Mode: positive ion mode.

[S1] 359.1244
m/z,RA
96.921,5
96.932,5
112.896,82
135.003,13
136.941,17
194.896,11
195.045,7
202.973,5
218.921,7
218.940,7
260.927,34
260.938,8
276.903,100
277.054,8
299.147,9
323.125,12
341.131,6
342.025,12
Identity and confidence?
Tentative composition C18H19N2O6+. A better scan would help confirm this. Some main peaks are unassigned, so the spectrum may be mixed. Eluted at 0.4 min.

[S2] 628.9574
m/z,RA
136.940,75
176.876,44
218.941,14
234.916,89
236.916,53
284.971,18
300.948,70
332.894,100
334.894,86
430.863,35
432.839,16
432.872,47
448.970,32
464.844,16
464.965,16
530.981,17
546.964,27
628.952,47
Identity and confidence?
Reads as inorganic or metal-containing ion. (p = 0.80). Eluted at 0.4 min.

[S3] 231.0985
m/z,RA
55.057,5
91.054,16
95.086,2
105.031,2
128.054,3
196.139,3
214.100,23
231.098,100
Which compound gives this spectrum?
Low-mass fragments fit 95.086 C7H11+, 91.054 C7H7+. Eluted at 0.5 min.

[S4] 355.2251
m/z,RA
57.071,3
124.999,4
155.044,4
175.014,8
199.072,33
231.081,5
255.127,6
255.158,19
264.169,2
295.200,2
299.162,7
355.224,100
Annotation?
Precursor loses C4H8 to 299.162. Low-mass fragments fit 155.044 C6H7N2O3+. Eluted at 1.2 min.

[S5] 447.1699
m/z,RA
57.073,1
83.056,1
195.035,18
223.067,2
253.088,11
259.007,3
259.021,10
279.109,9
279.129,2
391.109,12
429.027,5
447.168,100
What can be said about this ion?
Precursor loses C4H8 to 391.109. Tentative formulas, best first: C21H27N4O5S+, score 0.23. Eluted at 1.5 min.

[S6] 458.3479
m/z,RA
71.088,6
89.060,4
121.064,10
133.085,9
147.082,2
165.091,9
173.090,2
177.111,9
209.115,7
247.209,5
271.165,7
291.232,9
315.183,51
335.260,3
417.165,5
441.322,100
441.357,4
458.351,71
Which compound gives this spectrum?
Ion C25H48NO6+, likely [M+NH4]+ of C25H44O6; structure open. A better scan would help confirm this. (p = 0.71). Eluted at 1.5 min.
Candidates for C25H44O6 [M+NH4]+, with the chance of each: CCCCCCC(C)(C)c1ccc(OCCOCCOCCOCCOCCO)cc1 25%; CCCCCCCCCc1ccc(OCCOCCOCCOCCOCCO)cc1 7%; not listed 68%
Fragment ions: 121.064 C8H9O+; 165.091 C10H13O2+; 441.322 C25H45O6+ (NH3 lost); 458.351 C25H48NO6+ precursor

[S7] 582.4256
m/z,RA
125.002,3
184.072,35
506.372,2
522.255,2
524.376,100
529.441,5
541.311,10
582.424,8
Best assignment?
Tentative formulas, best first: C35H56N3O4+, score 0.14. Eluted at 2.3 min.

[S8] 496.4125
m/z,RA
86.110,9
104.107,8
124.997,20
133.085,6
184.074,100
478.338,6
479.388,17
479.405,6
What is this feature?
Precursor loses NH3 to 479.388. Low-mass fragments fit 104.107 C5H14NO+. Eluted at 2.6 min.

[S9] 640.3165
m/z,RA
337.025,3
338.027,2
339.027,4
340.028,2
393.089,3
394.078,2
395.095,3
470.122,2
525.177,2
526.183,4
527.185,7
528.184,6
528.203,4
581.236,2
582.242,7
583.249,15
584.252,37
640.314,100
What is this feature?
Tentative formulas, best first: C28H50NO15+, score 0.41. Eluted at 2.6 min.

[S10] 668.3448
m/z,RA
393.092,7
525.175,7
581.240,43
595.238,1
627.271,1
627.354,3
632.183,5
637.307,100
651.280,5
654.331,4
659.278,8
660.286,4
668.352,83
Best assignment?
Unknown. Eluted at 2.7 min.

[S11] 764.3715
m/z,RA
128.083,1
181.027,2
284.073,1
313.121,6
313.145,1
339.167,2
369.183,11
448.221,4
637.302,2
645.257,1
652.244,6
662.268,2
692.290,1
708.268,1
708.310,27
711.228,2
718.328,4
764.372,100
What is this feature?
Precursor loses C2H6O to 718.328, C4H8 to 708.310. Eluted at 2.7 min.

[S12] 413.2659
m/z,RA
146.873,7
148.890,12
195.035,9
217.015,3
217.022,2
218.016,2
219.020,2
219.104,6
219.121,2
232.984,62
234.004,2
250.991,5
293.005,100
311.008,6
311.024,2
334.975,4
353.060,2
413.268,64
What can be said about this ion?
Tentative composition C24H38NaO4+. Some main peaks are unassigned, so the spectrum may be mixed. Eluted at 3.5 min.

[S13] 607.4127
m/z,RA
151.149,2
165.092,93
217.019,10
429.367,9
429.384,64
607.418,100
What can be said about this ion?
Low-mass fragments fit 165.092 C10H13O2+. Tentative formulas, best first: C35H60O6P+, score 0.29. Eluted at 3.6 min.

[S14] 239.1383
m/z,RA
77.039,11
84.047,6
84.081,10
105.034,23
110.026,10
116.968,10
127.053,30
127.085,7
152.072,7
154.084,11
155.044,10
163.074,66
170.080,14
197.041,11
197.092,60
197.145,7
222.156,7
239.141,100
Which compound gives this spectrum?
Precursor loses C3H6 to 197.092. Low-mass fragments fit 155.044 C6H7N2O3+, 84.081 C5H10N+, 77.039 C6H5+. Eluted at 3.9 min.

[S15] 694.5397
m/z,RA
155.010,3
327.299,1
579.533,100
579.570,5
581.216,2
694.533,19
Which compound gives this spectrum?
Tentative composition C37H77NO8P+. A better scan would help confirm this. Eluted at 4.1 min.

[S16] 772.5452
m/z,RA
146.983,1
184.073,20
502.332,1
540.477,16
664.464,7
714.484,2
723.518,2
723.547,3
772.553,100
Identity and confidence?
A weak lead: PC 34:3;O, C42H78NO9P, [M+H]+. (p = 0.61). Eluted at 5.2 min.
Fragment ions: 184.073 C5H15NO4P+; 540.477 C36H62NO2+; 772.553 C42H79NO9P+ precursor

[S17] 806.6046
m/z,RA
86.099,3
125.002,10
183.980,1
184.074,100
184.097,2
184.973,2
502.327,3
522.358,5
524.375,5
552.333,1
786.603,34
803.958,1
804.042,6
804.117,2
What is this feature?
Tentative composition C47H85NO7P+. Class: Glycerophospholipids. A better scan would help confirm this. (p = 0.81). Eluted at 6.8 min.
Fragment ions: 184.074 C5H15NO4P+; 522.358 C26H53NO7P+

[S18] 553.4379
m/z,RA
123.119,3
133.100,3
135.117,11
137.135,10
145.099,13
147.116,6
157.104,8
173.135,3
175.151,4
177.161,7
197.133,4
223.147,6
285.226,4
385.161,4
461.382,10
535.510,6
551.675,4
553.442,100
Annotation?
Low-mass fragments fit 135.117 C10H15+. Eluted at 7.6 min.

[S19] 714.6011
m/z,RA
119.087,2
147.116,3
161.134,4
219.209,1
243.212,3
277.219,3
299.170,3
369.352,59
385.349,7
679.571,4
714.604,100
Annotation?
Low-mass fragments fit 161.134 C12H17+, 147.116 C11H15+. Eluted at 8.5 min.

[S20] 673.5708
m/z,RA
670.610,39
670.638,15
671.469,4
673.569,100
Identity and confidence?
Tentative composition C41H78NaO5+. Another ion of the same compound would help confirm this. Eluted at 8.6 min.

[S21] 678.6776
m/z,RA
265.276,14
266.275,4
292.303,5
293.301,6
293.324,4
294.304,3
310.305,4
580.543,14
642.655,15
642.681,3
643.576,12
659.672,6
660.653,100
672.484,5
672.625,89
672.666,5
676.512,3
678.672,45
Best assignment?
Tentative composition C44H88NO3+. A better scan would help confirm this. Some main peaks are unassigned, so the spectrum may be mixed. Eluted at 8.9 min.

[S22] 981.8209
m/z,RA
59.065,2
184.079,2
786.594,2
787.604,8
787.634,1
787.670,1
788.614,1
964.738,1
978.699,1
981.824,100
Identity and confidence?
Tentative composition C61H109N2O7+. Another ion of the same compound would help confirm this. Eluted at 9.4 min.

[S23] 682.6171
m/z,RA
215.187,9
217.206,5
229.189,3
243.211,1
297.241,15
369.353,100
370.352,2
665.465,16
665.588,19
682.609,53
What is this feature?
Tentative formulas, best first: C42H84NO3S+, score 0.08. Eluted at 9.6 min.

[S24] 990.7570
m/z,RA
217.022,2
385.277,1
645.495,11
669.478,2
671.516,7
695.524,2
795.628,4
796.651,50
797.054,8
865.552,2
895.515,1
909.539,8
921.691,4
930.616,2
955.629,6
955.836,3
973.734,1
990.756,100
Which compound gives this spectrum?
Tentative composition C65H100NO6+. A better scan would help confirm this. (p = 0.71). Eluted at 9.7 min.
Fragment ions: 645.495 C39H67NO6+•; 671.516 C49H67O+; 795.628 C54H83O4+; 796.651 C58H84O+•; 990.756 C65H100NO6+ precursor

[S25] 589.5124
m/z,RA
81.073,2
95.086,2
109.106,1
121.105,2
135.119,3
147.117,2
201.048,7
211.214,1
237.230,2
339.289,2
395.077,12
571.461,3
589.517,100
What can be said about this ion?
Low-mass fragments fit 147.117 C11H15+, 95.086 C7H11+. Eluted at 9.9 min.

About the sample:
Organism or sample type: Homo sapiens
Material: plasma
Method: QTOF positive mode
Data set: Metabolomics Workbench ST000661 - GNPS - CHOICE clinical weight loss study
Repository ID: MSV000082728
